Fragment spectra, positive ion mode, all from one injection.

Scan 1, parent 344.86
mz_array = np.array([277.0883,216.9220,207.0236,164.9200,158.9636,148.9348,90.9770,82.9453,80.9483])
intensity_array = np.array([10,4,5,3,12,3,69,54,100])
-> Reads as inorganic or metal-containing ion. tR 2.8 min.

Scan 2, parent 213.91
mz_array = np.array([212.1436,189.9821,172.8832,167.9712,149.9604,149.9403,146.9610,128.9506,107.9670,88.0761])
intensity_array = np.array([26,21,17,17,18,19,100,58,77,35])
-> No confident formula. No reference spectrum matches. tR 3.3 min.

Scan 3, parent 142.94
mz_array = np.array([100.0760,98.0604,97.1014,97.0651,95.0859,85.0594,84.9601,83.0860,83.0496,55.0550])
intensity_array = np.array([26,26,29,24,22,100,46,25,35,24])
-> No confident formula. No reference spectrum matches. tR 3.2 min.

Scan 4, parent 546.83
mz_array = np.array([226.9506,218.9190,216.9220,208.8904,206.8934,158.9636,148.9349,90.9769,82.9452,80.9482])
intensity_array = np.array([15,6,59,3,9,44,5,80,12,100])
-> Reads as inorganic or metal-containing ion. tR 2.8 min.

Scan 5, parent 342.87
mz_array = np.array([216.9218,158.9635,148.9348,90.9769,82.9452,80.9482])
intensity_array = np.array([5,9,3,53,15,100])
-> Reads as inorganic or metal-containing ion. tR 2.8 min.

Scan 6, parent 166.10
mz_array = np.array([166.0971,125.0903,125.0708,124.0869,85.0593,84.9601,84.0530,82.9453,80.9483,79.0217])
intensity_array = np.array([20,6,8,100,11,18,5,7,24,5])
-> No confident formula. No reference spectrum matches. tR 3.2 min.

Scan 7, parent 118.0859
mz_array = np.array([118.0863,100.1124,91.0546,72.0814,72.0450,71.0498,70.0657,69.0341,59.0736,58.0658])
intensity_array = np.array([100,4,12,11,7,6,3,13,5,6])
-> Small ions: 72.0814 C4H10N+, 72.0450 C3H6NO+, 71.0498 C4H7O+, 70.0657 C4H8N+, 58.0658 C3H8N+. Possible markers: 70.0657 (proline immonium). No confident formula. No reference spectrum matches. tR 3.0 min.

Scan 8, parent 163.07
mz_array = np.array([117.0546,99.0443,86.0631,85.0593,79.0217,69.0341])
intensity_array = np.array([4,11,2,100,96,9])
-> No confident formula. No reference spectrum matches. tR 3.2 min.

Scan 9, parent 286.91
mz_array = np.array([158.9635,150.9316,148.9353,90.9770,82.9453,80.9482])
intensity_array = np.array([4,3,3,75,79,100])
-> Reads as inorganic or metal-containing ion. tR 2.8 min.

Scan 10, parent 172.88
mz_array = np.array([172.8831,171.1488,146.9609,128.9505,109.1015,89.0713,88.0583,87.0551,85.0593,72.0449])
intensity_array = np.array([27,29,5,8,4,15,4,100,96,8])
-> No confident formula. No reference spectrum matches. tR 3.3 min.

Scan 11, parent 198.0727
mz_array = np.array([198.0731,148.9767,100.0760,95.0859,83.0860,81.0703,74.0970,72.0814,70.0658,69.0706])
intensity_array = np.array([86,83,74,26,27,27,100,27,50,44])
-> Small ions: 100.0760 C5H10NO+, 74.0970 C4H12N+, 72.0814 C4H10N+, 70.0658 C4H8N+, 69.0706 C5H9+. Possible markers: 70.0658 (proline immonium). No confident formula. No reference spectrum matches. tR 3.2 min.

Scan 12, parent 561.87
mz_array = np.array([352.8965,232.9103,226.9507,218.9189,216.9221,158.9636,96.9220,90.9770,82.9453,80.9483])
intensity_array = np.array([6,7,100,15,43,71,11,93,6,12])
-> Reads as inorganic or metal-containing ion. tR 2.8 min.

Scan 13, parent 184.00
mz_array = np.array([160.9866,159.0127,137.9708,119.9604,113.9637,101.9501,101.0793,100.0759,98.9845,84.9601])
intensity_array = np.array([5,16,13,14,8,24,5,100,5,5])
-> Reads as inorganic or metal-containing ion. This scan alone may not settle the call. tR 3.2 min.

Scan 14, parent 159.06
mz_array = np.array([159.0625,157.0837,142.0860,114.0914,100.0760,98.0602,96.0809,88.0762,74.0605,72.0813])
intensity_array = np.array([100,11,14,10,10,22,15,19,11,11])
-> Small ions: 100.0760 C5H10NO+, 98.0602 C5H8NO+, 96.0809 C6H10N+, 74.0605 C3H8NO+, 72.0813 C4H10N+. No confident formula. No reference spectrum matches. tR 2.9 min.

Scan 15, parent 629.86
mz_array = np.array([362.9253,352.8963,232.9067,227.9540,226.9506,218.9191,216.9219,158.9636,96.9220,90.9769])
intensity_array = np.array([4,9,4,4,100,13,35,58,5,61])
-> Reads as inorganic or metal-containing ion. tR 2.7 min.

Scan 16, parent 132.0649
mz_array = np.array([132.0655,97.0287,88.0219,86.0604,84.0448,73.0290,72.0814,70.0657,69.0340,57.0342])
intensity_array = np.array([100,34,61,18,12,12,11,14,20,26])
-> Small ions: 86.0604 C4H8NO+, 84.0448 C4H6NO+, 73.0290 C3H5O2+, 72.0814 C4H10N+, 70.0657 C4H8N+, 69.0340 C4H5O+, 57.0342 C3H5O+. Possible markers: 84.0448 (glutamate or glutamine fragment), 70.0657 (proline immonium). No confident formula. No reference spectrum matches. tR 3.0 min.

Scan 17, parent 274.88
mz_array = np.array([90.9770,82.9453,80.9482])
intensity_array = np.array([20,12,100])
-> Reads as inorganic or metal-containing ion. tR 2.8 min.

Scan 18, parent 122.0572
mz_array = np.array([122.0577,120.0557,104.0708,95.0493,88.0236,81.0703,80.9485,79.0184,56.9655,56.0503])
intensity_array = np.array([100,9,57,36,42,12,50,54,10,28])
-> No confident formula. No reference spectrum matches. tR 2.8 min.

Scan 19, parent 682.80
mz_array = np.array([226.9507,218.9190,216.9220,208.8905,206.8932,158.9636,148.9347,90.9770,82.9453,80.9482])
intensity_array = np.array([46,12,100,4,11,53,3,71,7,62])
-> Reads as inorganic or metal-containing ion. tR 2.8 min.

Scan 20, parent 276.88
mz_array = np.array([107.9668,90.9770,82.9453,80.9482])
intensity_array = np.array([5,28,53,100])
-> Reads as inorganic or metal-containing ion. tR 2.8 min.

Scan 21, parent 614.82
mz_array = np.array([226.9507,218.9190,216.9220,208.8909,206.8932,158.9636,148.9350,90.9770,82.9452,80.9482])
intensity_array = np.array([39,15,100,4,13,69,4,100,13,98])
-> Reads as inorganic or metal-containing ion. tR 2.8 min.

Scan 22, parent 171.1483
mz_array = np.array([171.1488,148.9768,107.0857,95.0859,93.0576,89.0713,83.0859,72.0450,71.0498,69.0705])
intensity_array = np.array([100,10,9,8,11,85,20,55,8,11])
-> Small ions: 95.0859 C7H11+, 89.0713 C3H9N2O+, 83.0859 C6H11+, 72.0450 C3H6NO+, 71.0498 C4H7O+, 69.0705 C5H9+. No confident formula. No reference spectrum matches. tR 2.9 min.

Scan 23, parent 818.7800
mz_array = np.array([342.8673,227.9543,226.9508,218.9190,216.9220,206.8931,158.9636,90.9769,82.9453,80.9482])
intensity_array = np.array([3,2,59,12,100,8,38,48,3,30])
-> Reads as salt cluster ion (C10H10O20Cl2Na13+). tR 2.8 min.

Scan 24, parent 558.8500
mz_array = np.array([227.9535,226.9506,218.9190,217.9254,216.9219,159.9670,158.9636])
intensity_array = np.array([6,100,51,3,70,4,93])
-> Reads as inorganic or metal-containing ion. tR 2.8 min.

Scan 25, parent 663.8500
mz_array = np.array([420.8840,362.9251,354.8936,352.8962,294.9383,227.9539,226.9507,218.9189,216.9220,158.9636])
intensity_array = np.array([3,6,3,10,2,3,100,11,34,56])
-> Reads as inorganic or metal-containing ion. tR 2.7 min.

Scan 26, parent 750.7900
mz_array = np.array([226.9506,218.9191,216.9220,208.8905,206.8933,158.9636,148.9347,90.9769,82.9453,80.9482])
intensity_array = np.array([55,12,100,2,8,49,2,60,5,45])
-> Reads as salt cluster ion (C9H9O18Cl2Na12+). tR 2.8 min.

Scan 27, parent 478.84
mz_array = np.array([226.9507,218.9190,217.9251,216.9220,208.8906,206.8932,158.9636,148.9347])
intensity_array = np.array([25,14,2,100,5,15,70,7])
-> Reads as inorganic or metal-containing ion. tR 2.8 min.

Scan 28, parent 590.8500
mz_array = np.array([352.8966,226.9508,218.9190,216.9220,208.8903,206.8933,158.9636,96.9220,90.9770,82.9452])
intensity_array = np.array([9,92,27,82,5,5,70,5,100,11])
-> Reads as inorganic or metal-containing ion. tR 2.8 min.

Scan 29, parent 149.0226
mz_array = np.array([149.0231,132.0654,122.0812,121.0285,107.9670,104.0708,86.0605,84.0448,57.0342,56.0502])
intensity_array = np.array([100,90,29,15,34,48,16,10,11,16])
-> Small ions: 86.0605 C4H8NO+, 84.0448 C4H6NO+, 57.0342 C3H5O+. No confident formula. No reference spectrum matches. tR 3.3 min.

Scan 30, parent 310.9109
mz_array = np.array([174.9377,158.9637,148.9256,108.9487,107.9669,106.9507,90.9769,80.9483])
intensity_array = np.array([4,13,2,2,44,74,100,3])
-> Reads as inorganic or metal-containing ion. tR 2.8 min.

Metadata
Organism or sample type: Nostoc punctiforme
Acquired on: Q Exactive
Preparation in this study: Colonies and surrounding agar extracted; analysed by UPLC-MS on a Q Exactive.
Extract: colony and surrounding agar
Strain: ATCC 29133 (PCC 73102)
Medium: BG11 agar (with nitrogen)
Genotype: wild type
Study: Nostoc punctiforme ATCC 29133
